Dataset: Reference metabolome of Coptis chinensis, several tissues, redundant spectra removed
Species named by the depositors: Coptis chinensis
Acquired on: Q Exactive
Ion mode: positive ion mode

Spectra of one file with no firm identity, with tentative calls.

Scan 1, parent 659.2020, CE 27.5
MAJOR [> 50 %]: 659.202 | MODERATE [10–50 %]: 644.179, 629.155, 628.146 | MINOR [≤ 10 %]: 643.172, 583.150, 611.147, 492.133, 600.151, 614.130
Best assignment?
Formula candidates: C25H39O20+, score 0.70; C38H31N2O9+, score 0.11. Top candidate: [M+H]+ of C25H38O20. Under C25H39O20+: fragments: 643.172 C24H35O20+, 629.155 C23H33O20+, 611.147 C23H31O19+, 583.150 C22H31O18+. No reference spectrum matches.

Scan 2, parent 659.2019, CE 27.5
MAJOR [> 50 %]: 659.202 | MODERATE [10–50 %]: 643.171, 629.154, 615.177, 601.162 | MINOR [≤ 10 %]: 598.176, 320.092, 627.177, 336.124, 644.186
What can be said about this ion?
Losses from the precursor: CH4O to 627.177. Formula candidates: C38H31N2O9+, score 0.25; C24H36N4NaO16+, score 0.11. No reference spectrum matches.

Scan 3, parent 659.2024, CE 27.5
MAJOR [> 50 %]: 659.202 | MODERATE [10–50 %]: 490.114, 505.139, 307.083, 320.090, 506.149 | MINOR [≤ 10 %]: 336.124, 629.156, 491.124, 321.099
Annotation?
Formula candidates: C38H31N2O9+, score 0.15. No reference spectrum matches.
